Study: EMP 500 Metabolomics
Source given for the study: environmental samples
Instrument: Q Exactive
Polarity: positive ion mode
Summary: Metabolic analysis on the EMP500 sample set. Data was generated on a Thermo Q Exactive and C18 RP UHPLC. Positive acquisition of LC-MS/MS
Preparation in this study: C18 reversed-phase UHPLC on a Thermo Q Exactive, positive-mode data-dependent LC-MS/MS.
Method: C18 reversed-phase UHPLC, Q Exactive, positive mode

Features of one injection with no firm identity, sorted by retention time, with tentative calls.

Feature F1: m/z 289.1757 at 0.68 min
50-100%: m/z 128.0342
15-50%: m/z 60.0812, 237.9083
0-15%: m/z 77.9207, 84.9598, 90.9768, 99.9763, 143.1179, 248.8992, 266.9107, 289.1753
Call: Best ion formula, uncertain: C13H25N2O5+. Another ion of the same compound would help confirm this. (p = 0.53).
Fragment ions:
60.0812: C3H10N+
128.0342: C5H6NO3+
143.1179: C7H15N2O+
289.1753: precursor

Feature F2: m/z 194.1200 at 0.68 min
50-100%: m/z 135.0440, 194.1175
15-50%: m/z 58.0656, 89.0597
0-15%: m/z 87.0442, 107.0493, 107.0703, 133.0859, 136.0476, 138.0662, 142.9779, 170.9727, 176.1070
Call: Ion C11H16NO2+, likely [M+H]+ of C11H15NO2; structure open. (p = 0.84).
Fragment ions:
58.0656: C3H8N+
87.0442: C4H7O2+
107.0493: C7H7O+ (loss of C4H9NO)
135.0440: C8H7O2+ (loss of C3H9N)
194.1175: precursor
Ranked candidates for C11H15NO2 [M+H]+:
Butyl 4-aminobenzoate, CCCCOC(=O)c1ccc(N)cc1: 20%
pentyl pyridine-4-carboxylate, CCCCCOC(=O)c1ccncc1: 4%
not listed: 76%

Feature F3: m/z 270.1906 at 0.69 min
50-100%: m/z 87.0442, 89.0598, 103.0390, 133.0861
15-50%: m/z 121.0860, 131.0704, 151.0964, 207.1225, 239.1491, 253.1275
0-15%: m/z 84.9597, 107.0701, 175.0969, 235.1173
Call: Ion C11H28NO6+, likely [M+NH4]+ of C11H24O6; structure open. This scan alone may not settle the call. (p = 0.74).
Fragment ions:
87.0442: C4H7O2+
89.0598: C4H9O2+
103.0390: C4H7O3+
107.0701: C4H11O3+
121.0860: C5H13O3+
131.0704: C6H11O3+
133.0861: C6H13O3+
151.0964: C6H15O4+
175.0969: C8H15O4+ (loss of C3H13NO2)
207.1225: C9H19O5+ (loss of C2H9NO)
239.1491: C10H23O6+ (loss of CH5N)

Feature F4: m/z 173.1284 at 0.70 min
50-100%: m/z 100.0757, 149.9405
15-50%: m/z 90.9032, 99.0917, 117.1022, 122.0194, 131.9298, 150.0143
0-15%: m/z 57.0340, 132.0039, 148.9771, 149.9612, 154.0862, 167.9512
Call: Tentatively N-[2-(propanoylamino)ethyl]propanamide, CCC(=O)NCCNC(=O)CC (C8H16N2O2, [M+H]+). (p = 0.63).
Fragment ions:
57.0340: C3H5O+
99.0917: C5H11N2+ (loss of C3H6O2)
100.0757: C5H10NO+ (loss of C3H7NO)
117.1022: C5H13N2O+ (loss of C3H4O)
Ranked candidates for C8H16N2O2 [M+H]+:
N-[2-(propanoylamino)ethyl]propanamide, CCC(=O)NCCNC(=O)CC: 63%
not listed: 37%

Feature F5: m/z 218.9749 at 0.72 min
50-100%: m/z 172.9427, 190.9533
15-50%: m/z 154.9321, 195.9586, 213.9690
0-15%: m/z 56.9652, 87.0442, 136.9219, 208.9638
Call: Reads as inorganic or metal-containing ion. (p = 0.80)

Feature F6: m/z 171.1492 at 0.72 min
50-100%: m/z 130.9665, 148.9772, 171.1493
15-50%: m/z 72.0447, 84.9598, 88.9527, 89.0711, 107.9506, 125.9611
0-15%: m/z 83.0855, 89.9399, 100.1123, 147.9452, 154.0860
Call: Best ion formula, uncertain: C9H19N2O+. Some main peaks are unassigned, so the spectrum may be mixed.

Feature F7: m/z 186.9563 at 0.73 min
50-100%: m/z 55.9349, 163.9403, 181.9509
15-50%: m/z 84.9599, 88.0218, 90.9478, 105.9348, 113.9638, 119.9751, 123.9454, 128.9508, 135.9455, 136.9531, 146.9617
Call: Reads as inorganic or metal-containing ion. (p = 0.80)

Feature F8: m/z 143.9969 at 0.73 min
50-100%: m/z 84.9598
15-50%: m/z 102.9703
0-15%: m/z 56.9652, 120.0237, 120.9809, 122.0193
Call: Reads as inorganic or metal-containing ion. (p = 0.80)

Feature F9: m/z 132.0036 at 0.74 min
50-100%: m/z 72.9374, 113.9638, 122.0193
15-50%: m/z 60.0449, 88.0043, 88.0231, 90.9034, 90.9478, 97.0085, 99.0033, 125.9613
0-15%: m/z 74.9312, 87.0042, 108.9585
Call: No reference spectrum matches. No confident formula.

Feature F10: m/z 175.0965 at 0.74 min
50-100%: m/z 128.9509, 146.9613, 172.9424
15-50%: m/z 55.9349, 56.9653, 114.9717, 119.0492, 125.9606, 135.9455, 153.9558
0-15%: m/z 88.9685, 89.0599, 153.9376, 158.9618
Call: The ion is C8H15O4+. This scan alone may not settle the call. Some main peaks are unassigned, so the spectrum may be mixed.

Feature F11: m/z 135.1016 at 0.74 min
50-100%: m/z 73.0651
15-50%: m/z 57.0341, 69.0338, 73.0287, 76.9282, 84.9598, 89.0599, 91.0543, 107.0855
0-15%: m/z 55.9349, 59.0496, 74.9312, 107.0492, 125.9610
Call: Tentatively 2-(2-Ethoxyethoxy)ethanol, CCOCCOCCO (C6H14O3, [M+H]+). Class: Organooxygen compounds. (p = 0.60).
Fragment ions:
57.0341: C3H5O+ (loss of C3H10O2)
59.0496: C3H7O+ (loss of C3H8O2)
69.0338: C4H5O+ (loss of C2H10O2)
73.0287: C3H5O2+ (loss of C3H10O)
73.0651: C4H9O+ (loss of C2H6O2)
89.0599: C4H9O2+ (loss of C2H6O)
Ranked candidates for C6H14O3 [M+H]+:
2-(2-Ethoxyethoxy)ethanol, CCOCCOCCO: 60%
not listed: 40%

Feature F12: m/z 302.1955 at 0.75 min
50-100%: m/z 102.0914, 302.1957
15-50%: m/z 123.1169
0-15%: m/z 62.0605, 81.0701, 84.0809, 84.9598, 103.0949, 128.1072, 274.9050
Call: Tentatively CC1(C)CC(OC(=O)CCC(=O)O)CC(C)(C)N1CCO (C15H27NO5, [M+H]+). (p = 0.64).
Fragment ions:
62.0605: C2H8NO+
102.0914: C5H12NO+
123.1169: C9H15+
128.1072: C7H14NO+
302.1957: precursor
Ranked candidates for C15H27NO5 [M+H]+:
CC1(C)CC(OC(=O)CCC(=O)O)CC(C)(C)N1CCO: 64%
CC1(C)CC(O)CC(C)(C)N1CCOC(=O)CCC(=O)O: 5%
CCON1C(C)(C)CC(OC(=O)CCC(=O)O)CC1(C)C: 4%
CC(O)N1C(C)(C)CC(OC(=O)CCC(=O)O)CC1(C)C: 3%
not listed: 24%

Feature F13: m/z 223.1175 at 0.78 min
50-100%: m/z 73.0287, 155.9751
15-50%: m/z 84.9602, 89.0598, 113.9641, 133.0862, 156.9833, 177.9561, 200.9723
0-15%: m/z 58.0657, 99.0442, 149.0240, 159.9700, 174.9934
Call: Ion C9H19O6+, likely [M+H]+ of C9H18O6; structure open. Some main peaks are unassigned, so the spectrum may be mixed.

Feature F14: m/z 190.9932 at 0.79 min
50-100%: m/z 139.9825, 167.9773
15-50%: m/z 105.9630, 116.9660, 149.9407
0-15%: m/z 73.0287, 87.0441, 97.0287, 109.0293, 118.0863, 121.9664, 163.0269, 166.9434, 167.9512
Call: Reads as inorganic or metal-containing ion. (p = 0.80)

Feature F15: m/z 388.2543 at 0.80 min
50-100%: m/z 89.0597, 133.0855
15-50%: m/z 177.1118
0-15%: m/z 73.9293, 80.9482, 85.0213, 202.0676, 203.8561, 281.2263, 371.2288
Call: Likely Octaethylene glycol, OCCOCCOCCOCCOCCOCCOCCOCCO (C16H34O9, [M+NH4]+). (p = 0.77).
Fragment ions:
89.0597: C4H9O2+ (piece *CCOCCO)
133.0855: C6H13O3+ (piece *CCOCCOCCO)
177.1118: C8H17O4+ (piece *CCOCCOCCOCCO)
371.2288: C16H35O9+ (loss of NH3)
Ranked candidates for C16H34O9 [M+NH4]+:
Octaethylene glycol, OCCOCCOCCOCCOCCOCCOCCOCCO: 77%
not listed: 23%

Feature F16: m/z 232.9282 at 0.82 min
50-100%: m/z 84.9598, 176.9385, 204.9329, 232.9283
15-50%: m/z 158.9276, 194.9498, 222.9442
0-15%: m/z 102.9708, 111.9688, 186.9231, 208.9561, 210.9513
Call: Reads as inorganic or metal-containing ion. (p = 0.80)

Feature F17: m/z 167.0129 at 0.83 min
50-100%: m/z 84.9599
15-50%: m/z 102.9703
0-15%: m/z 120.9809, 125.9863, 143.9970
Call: Reads as inorganic or metal-containing ion. (p = 0.80)

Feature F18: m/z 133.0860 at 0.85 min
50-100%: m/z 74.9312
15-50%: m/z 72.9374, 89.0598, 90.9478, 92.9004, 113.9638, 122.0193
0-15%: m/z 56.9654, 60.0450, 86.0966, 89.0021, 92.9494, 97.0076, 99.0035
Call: The ion is C6H13O3+. Possibly formed in the source. Some main peaks are unassigned, so the spectrum may be mixed.

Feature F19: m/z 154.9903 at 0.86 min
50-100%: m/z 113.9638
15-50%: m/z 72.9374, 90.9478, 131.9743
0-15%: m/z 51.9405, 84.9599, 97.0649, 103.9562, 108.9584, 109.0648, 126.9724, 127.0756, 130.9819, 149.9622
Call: Reads as inorganic or metal-containing ion. (p = 0.80)

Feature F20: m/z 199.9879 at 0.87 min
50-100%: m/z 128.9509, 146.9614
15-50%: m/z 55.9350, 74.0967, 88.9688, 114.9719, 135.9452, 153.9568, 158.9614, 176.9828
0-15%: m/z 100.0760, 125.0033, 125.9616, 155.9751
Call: Reads as inorganic or metal-containing ion. (p = 0.80)

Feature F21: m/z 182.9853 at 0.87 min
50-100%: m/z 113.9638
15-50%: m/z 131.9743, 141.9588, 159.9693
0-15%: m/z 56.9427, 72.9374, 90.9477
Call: Reads as inorganic or metal-containing ion. (p = 0.80)

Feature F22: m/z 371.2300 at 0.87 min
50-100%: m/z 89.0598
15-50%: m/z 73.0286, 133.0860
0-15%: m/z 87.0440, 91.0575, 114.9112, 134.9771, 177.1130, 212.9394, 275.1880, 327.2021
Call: Likely Octaethylene glycol, OCCOCCOCCOCCOCCOCCOCCOCCO or a close isomer (C16H34O9, [M+H]+). (p = 0.76).
Fragment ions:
73.0286: C3H5O2+
87.0440: C4H7O2+
89.0598: C4H9O2+
133.0860: C6H13O3+
177.1130: C8H17O4+
327.2021: C14H31O8+ (loss of C2H4O)
Ranked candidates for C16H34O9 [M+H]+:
Octaethylene glycol, OCCOCCOCCOCCOCCOCCOCCOCCO: 45%
not listed: 55%

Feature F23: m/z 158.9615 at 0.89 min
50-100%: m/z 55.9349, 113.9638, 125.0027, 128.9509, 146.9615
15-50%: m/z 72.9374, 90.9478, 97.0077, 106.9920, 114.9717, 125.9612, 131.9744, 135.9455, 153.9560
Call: Reads as inorganic or metal-containing ion. (p = 0.80)

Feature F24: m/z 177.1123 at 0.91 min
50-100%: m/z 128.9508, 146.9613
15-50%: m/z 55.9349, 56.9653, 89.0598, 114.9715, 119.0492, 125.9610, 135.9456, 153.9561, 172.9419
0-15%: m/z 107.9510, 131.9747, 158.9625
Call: Reads as inorganic or metal-containing ion. (p = 0.80)

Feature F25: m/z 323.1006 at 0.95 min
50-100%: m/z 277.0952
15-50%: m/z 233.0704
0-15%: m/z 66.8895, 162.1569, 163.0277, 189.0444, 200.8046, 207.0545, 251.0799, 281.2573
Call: Reads as metal adduct ion. (p = 0.51)

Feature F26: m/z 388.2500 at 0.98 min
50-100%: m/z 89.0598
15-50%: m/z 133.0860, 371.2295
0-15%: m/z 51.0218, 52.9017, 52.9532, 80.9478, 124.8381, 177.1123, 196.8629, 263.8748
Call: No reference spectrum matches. Formula candidates: C20H38NO4S+, score 0.16. By mass alone: 133.0860 C6H13O3+, 89.0598 C4H9O2+. Possible markers: 133.0860 (polyethylene glycol unit), 89.0598 (polyethylene glycol unit).

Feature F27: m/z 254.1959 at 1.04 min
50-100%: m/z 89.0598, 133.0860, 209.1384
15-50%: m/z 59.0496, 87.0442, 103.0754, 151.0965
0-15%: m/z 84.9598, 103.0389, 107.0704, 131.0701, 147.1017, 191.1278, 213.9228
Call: Ion C11H28NO5+, likely [M+NH4]+ of C11H24O5; structure open. (p = 0.76).
Fragment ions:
59.0496: C3H7O+
87.0442: C4H7O2+
89.0598: C4H9O2+
103.0389: C4H7O3+
103.0754: C5H11O2+
107.0704: C4H11O3+
131.0701: C6H11O3+
133.0860: C6H13O3+
151.0965: C6H15O4+
191.1278: C9H19O4+ (loss of C2H9NO)
209.1384: C9H21O5+ (loss of C2H7N)
Ranked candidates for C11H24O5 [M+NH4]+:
2-[2-[2-(1-ethoxypropan-2-yloxy)ethoxy]ethoxy]ethanol, CCOCC(C)OCCOCCOCCO: 15%
CCOC(C)COCCOCCOCCO (in silico): 7%
not listed: 78%

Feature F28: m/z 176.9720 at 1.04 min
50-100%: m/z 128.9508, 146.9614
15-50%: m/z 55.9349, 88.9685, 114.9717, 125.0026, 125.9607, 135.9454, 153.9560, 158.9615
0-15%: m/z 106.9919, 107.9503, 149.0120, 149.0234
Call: Reads as inorganic or metal-containing ion. (p = 0.80)

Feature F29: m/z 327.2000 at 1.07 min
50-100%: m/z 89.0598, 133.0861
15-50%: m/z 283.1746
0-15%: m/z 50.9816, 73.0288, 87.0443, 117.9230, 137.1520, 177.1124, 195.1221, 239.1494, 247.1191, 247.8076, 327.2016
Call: Likely heptaethylene glycol, OCCOCCOCCOCCOCCOCCOCCO (C14H30O8, [M+H]+). (p = 0.74).
Fragment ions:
73.0288: C3H5O2+
87.0443: C4H7O2+
89.0598: C4H9O2+ (piece *CCOCCO)
133.0861: C6H13O3+ (piece *CCOCCOCCO)
177.1124: C8H17O4+ (piece *CCOCCOCCOCCO)
239.1494: C10H23O6+ (piece *OCCOCCOCCOCCOCCO)
283.1746: C12H27O7+ (loss of C2H4O)
327.2016: precursor
Ranked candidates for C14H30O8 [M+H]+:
heptaethylene glycol, OCCOCCOCCOCCOCCOCCOCCO: 74%
not listed: 26%
